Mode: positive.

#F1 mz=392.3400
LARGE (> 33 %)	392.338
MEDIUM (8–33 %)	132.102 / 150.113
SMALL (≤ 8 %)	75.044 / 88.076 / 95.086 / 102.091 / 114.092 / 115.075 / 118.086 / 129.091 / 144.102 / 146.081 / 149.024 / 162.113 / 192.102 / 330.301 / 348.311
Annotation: Tentative composition C21H46NO5+. (p = 0.52). Retention 9.2 min.
Peak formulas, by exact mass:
- 75.044 C3H7O2+
- 88.076 C4H10NO+
- 114.092 C6H12NO+
- 118.086 C5H12NO2+
- 132.102 C6H14NO2+
- 144.102 C7H14NO2+
- 150.113 C6H16NO3+
- 162.113 C7H16NO3+
- 348.311 C19H42NO4+ (loss of C2H4O)
- 392.338 precursor

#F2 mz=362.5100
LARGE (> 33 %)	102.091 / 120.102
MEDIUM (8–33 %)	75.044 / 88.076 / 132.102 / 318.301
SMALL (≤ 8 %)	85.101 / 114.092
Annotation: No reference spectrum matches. No formula scored well. Fragments with one fitting formula: 132.102 C6H14NO2+, 120.102 C5H14NO2+, 102.091 C5H12NO+, 88.076 C4H10NO+, 85.101 C6H13+, 75.044 C3H7O2+. Retention 9.2 min.

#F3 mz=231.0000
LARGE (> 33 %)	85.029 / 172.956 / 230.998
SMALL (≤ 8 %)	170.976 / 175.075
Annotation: Ion C10H9Cl2O2+, likely [M+H]+ of C10H8Cl2O2; structure open. (p = 0.78). Retention 9.3 min.
Possible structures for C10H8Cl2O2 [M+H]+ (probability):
- 1-(2,4-dichlorophenyl)butane-1,3-dione, CC(=O)CC(=O)c1ccc(Cl)cc1Cl 0.06
- 1-(2,6-dichlorophenyl)butane-1,3-dione, CC(=O)CC(=O)c1c(Cl)cccc1Cl 0.05
- not listed 0.89
Peak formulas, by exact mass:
- 85.029 C4H5O2+
- 172.956 C7H3Cl2O+ (loss of C3H6O)
- 230.998 precursor

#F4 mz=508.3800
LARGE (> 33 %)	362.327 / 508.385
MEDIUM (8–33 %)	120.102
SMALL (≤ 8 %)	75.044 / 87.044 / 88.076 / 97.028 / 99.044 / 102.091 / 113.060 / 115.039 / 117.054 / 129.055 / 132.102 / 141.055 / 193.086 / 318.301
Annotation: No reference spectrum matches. No formula scored well. Fragments with one fitting formula: 120.102 C5H14NO2+, 113.060 C6H9O2+, 102.091 C5H12NO+, 99.044 C5H7O2+, 87.044 C4H7O2+. Retention 9.4 min.

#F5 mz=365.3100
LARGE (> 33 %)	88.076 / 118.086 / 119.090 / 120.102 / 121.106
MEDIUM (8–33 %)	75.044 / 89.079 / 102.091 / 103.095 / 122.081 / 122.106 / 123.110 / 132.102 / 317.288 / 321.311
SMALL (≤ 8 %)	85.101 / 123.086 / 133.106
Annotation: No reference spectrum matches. No formula scored well. Fragments with one fitting formula: 132.102 C6H14NO2+, 122.081 C4H12NO3+, 120.102 C5H14NO2+, 118.086 C5H12NO2+, 102.091 C5H12NO+, 88.076 C4H10NO+, 85.101 C6H13+, 75.044 C3H7O2+. Retention 9.4 min.

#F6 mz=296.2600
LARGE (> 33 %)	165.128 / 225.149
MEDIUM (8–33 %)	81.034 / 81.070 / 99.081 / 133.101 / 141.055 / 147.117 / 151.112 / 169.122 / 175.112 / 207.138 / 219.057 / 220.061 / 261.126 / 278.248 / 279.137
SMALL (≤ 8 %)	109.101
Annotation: Tentative composition C18H34NO2+. (p = 0.70). Retention 9.5 min.
Peak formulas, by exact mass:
- 81.034 C5H5O+
- 81.070 C6H9+
- 99.081 C6H11O+
- 109.101 C8H13+
- 133.101 C10H13+
- 147.117 C11H15+
- 151.112 C10H15O+
- 165.128 C11H17O+
- 169.122 C10H17O2+
- 278.248 C18H32NO+ (loss of H2O)

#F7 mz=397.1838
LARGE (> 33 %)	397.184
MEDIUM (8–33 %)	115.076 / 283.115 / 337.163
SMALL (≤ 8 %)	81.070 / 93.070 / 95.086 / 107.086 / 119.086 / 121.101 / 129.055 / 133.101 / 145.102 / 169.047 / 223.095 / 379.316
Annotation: Tentatively bis(4-acetyloxybutan-2-yl) hexanedioate, CC(=O)OCCC(C)OC(=O)CCCCC(=O)OC(C)CCOC(C)=O or a related isomer (C18H30O8, [M+Na]+). (p = 0.50). Retention 9.5 min.
Peak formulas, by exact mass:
- 115.076 C6H11O2+
- 169.047 C6H10NaO4+
- 223.095 C10H16NaO4+
- 283.115 C12H20NaO6+
- 337.163 C16H26NaO6+ (loss of C2H4O2)
- 397.184 precursor

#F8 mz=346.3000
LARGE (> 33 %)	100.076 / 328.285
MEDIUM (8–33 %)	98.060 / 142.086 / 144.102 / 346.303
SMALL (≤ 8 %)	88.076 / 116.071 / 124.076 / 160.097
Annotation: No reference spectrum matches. No formula scored well. Fragments with one fitting formula: 144.102 C7H14NO2+, 142.086 C7H12NO2+, 100.076 C5H10NO+, 98.060 C5H8NO+. Retention 9.5 min.

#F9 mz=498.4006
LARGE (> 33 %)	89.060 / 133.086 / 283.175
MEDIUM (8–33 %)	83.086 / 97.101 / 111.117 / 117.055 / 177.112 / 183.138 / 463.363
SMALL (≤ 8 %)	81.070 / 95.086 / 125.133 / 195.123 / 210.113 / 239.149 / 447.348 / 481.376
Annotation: Tentative composition C25H56NO8+. (p = 0.67). Retention 9.6 min.
Possible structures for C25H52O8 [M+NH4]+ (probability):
- OCCCCCCCCCCCCCOCCOCCOCCOCCOCCOCCO (in silico) 0.09
- CCCCCCCCCCCC(O)COCCOCCOCCOCCOCCOCCO (in silico) 0.03
- not listed 0.88
Peak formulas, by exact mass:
- 81.070 C6H9+
- 83.086 C6H11+
- 89.060 C4H9O2+
- 97.101 C7H13+
- 111.117 C8H15+
- 117.055 C5H9O3+
- 125.133 C9H17+
- 133.086 C6H13O3+
- 177.112 C8H17O4+
- 183.138 C11H19O2+
- 195.123 C8H19O5+
- 239.149 C10H23O6+
- 283.175 C12H27O7+
- 463.363 C25H51O7+ (loss of H2O + NH3)

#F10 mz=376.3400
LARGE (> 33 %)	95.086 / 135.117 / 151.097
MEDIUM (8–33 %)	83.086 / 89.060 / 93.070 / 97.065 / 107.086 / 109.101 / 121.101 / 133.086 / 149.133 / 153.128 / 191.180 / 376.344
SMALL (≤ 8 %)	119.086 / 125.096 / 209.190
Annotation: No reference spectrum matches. No formula scored well. Fragments with one fitting formula: 153.128 C10H17O+, 151.097 C6H15O4+, 149.133 C11H17+, 135.117 C10H15+, 133.086 C6H13O3+, 125.096 C8H13O+, 121.101 C9H13+, 119.086 C9H11+, 109.101 C8H13+, 107.086 C8H11+, 97.065 C6H9O+, 95.086 C7H11+, 93.070 C7H9+, 89.060 C4H9O2+, 83.086 C6H11+. Retention 9.7 min.

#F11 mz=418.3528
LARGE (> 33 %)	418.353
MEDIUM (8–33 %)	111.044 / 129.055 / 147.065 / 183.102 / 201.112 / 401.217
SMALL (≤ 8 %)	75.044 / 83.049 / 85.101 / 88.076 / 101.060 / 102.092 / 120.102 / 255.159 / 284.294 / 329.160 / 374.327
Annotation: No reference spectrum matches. Candidate ion formulas, none certain: C23H48NO5+ (82% of fragment height). If C23H48NO5+: fragments: 374.327 C21H44NO4+, 284.294 C18H38NO+, 201.112 C10H17O4+, 183.102 C10H15O3+, 147.065 C6H11O4+, 129.055 C6H9O3+, 111.044 C6H7O2+, 101.060 C5H9O2+, 85.101 C6H13+, 83.049 C5H7O+, 75.044 C3H7O2+. Retention 9.8 min.

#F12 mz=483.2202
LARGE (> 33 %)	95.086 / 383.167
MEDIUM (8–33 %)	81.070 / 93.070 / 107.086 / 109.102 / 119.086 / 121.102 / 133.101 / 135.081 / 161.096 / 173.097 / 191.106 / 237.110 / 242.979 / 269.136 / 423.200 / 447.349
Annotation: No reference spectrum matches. Candidate ion formulas, none certain: C22H36NaO10+ (91% of fragment height). Fragments with one fitting formula: 135.081 C9H11O+, 133.101 C10H13+, 121.102 C9H13+, 119.086 C9H11+, 109.102 C8H13+, 107.086 C8H11+, 95.086 C7H11+, 93.070 C7H9+, 81.070 C6H9+. Retention 9.8 min.

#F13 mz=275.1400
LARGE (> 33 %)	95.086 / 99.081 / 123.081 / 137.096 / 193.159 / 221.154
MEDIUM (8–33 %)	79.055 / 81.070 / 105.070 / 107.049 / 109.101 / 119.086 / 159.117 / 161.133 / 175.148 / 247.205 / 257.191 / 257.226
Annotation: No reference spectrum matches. No formula scored well. Fragments with one fitting formula: 161.133 C12H17+, 159.117 C12H15+, 137.096 C9H13O+, 123.081 C8H11O+, 119.086 C9H11+, 109.101 C8H13+, 107.049 C7H7O+, 105.070 C8H9+, 99.081 C6H11O+, 95.086 C7H11+, 81.070 C6H9+, 79.055 C6H7+. Retention 9.9 min.

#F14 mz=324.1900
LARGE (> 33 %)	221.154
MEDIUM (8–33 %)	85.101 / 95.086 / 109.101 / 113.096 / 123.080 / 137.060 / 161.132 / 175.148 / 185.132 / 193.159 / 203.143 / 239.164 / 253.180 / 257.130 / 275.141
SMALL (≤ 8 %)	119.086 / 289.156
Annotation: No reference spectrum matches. No formula scored well. Fragments with one fitting formula: 161.132 C12H17+, 123.080 C8H11O+, 119.086 C9H11+, 113.096 C7H13O+, 109.101 C8H13+, 95.086 C7H11+, 85.101 C6H13+. Retention 9.9 min.

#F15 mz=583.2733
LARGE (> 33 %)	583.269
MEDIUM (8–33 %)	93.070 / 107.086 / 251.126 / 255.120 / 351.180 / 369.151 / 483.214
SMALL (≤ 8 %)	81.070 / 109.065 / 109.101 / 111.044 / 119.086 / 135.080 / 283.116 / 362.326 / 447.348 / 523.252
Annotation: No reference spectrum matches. No formula scored well. Neutral losses: C2H4O2 to 523.252. Fragments with one fitting formula: 135.080 C9H11O+, 119.086 C9H11+, 111.044 C6H7O2+, 109.101 C8H13+, 109.065 C7H9O+, 107.086 C8H11+, 93.070 C7H9+, 81.070 C6H9+. Retention 10.2 min.

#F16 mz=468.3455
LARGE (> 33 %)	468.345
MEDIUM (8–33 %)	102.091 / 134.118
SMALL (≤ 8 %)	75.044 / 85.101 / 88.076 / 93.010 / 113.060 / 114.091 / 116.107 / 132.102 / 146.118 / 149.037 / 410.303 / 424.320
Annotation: Tentative composition C23H51NO6P+. (p = 0.63). Retention 10.3 min.
Peak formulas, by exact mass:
- 75.044 C3H7O2+
- 85.101 C6H13+
- 88.076 C4H10NO+
- 102.091 C5H12NO+
- 113.060 C6H9O2+
- 114.091 C6H12NO+
- 116.107 C6H14NO+
- 132.102 C6H14NO2+
- 134.118 C6H16NO2+
- 146.118 C7H16NO2+
- 149.037 C5H10O3P+
- 410.303 C20H45NO5P+ (loss of C3H6O)
- 424.320 C21H47NO5P+ (loss of C2H4O)
- 468.345 precursor

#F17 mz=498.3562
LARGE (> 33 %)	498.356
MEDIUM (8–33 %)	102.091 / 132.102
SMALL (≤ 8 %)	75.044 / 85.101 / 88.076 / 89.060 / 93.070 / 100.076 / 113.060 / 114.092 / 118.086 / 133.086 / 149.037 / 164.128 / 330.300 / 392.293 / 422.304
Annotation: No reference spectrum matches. Candidate ion formulas, none certain: C24H53NO7P+ (100% of fragment height). Fragments with one fitting formula: 164.128 C7H18NO3+, 133.086 C6H13O3+, 132.102 C6H14NO2+, 118.086 C5H12NO2+, 114.092 C6H12NO+, 113.060 C6H9O2+, 102.091 C5H12NO+, 100.076 C5H10NO+, 93.070 C7H9+, 89.060 C4H9O2+, 88.076 C4H10NO+, 85.101 C6H13+, 75.044 C3H7O2+. Retention 10.3 min.

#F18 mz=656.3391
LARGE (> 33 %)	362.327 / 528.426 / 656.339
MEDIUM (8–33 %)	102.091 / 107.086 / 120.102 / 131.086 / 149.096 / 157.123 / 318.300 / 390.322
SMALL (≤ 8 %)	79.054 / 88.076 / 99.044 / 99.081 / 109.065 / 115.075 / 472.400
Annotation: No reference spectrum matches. No formula scored well. Fragments with one fitting formula: 157.123 C9H17O2+, 149.096 C10H13O+, 131.086 C10H11+, 120.102 C5H14NO2+, 115.075 C6H11O2+, 109.065 C7H9O+, 107.086 C8H11+, 102.091 C5H12NO+, 99.081 C6H11O+, 99.044 C5H7O2+, 88.076 C4H10NO+, 79.054 C6H7+. Retention 10.5 min.

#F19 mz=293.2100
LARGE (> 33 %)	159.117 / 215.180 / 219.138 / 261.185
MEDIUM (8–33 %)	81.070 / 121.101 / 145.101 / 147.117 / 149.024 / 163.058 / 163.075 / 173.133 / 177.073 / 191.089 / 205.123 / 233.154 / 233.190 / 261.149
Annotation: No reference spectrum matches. No formula scored well. Fragments with one fitting formula: 173.133 C13H17+, 159.117 C12H15+, 147.117 C11H15+, 145.101 C11H13+, 121.101 C9H13+, 81.070 C6H9+. Retention 10.5 min.

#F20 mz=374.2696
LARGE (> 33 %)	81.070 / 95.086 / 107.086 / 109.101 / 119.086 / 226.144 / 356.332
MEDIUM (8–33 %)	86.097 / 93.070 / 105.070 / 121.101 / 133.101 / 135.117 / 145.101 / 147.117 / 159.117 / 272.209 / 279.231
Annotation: Tentative composition C23H36NO3+. (p = 0.72). Retention 10.5 min.
Peak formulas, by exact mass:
- 81.070 C6H9+
- 86.097 C5H12N+
- 93.070 C7H9+
- 95.086 C7H11+
- 105.070 C8H9+
- 107.086 C8H11+
- 109.101 C8H13+
- 119.086 C9H11+
- 121.101 C9H13+
- 133.101 C10H13+
- 135.117 C10H15+
- 145.101 C11H13+
- 147.117 C11H15+
- 159.117 C12H15+
- 226.144 C12H20NO3+

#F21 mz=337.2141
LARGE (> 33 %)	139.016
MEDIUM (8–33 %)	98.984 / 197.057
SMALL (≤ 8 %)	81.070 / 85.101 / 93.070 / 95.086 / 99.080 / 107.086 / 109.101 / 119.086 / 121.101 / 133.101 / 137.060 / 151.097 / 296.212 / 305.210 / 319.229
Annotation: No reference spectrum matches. Candidate ion formulas, none certain: C16H34O5P+ (91% of fragment height). Top candidate: [M+H]+ of C16H33O5P. If C16H34O5P+: main product ions: 197.057 C6H14O5P+, 139.016 C3H8O4P+, 137.060 C8H9O2+, 121.101 C9H13+, 109.101 C8H13+, 107.086 C8H11+, 99.080 C6H11O+, 98.984 H4O4P+, 95.086 C7H11+, 85.101 C6H13+, 81.070 C6H9+. Retention 10.6 min.

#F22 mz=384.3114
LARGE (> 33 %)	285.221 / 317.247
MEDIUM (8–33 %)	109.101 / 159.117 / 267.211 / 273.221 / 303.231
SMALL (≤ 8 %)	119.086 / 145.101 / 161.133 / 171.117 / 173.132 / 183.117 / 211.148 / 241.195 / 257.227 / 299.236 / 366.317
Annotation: Tentative composition C22H42NO4+. (p = 0.80). Retention 10.6 min.
Peak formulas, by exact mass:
- 109.101 C8H13+
- 119.086 C9H11+
- 145.101 C11H13+
- 159.117 C12H15+
- 161.133 C12H17+
- 171.117 C13H15+
- 173.132 C13H17+
- 183.117 C14H15+
- 211.148 C16H19+
- 257.227 C19H29+
- 267.211 C20H27+
- 273.221 C19H29O+
- 285.221 C20H29O+ (loss of C2H13NO3)
- 317.247 C21H33O2+ (loss of CH9NO2)

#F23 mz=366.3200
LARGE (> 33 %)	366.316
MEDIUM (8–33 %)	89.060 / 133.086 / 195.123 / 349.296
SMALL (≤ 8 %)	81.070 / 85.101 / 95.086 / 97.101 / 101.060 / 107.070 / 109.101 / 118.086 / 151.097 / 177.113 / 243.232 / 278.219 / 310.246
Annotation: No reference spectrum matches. No formula scored well. Fragments with one fitting formula: 151.097 C6H15O4+, 133.086 C6H13O3+, 118.086 C5H12NO2+, 107.070 C4H11O3+, 89.060 C4H9O2+, 85.101 C6H13+. Retention 10.7 min.

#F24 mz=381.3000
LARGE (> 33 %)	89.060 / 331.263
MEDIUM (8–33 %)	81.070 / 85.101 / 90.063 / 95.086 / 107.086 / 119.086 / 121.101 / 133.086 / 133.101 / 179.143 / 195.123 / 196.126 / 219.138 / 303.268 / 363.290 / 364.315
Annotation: Ion C23H41O4+, likely [M+H]+ of C23H40O4; structure open. (p = 0.85). Retention 10.7 min.
Peak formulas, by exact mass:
- 81.070 C6H9+
- 85.101 C6H13+
- 95.086 C7H11+
- 107.086 C8H11+
- 119.086 C9H11+
- 121.101 C9H13+
- 133.101 C10H13+
- 179.143 C12H19O+
- 303.268 C21H35O+ (loss of C2H6O3)
- 331.263 C22H35O2+ (loss of CH6O2)
- 363.290 C23H39O3+ (loss of H2O)

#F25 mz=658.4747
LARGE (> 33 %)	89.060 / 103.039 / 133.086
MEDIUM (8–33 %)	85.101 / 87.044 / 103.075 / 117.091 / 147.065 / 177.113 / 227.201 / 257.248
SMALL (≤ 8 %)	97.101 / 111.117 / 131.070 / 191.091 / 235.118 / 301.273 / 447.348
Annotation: Tentatively CCCCCCCCCCCCOCCOCCOCCOCCOCCOCCOCCOCCOCCOCC(=O)O or a related isomer (C32H64O12, [M+NH4]+). Likely class: Carboxylic acids and derivatives. (p = 0.59). Retention 10.8 min.
Possible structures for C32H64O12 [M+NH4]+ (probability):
- CCCCCCCCCCCCOCCOCCOCCOCCOCCOCCOCCOCCOCCOCC(=O)O 0.59
- not listed 0.41
Peak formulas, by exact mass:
- 85.101 C6H13+
- 87.044 C4H7O2+
- 89.060 C4H9O2+
- 97.101 C7H13+
- 103.039 C4H7O3+
- 103.075 C5H11O2+
- 111.117 C8H15+
- 117.091 C6H13O2+
- 131.070 C6H11O3+
- 133.086 C6H13O3+
- 147.065 C6H11O4+
- 177.113 C8H17O4+
- 227.201 C14H27O2+
- 235.118 C10H19O6+
- 257.248 C16H33O2+
- 301.273 C18H37O3+

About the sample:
Source given for the study: environmental samples
Mass spectrometer: Q Exactive
Preparation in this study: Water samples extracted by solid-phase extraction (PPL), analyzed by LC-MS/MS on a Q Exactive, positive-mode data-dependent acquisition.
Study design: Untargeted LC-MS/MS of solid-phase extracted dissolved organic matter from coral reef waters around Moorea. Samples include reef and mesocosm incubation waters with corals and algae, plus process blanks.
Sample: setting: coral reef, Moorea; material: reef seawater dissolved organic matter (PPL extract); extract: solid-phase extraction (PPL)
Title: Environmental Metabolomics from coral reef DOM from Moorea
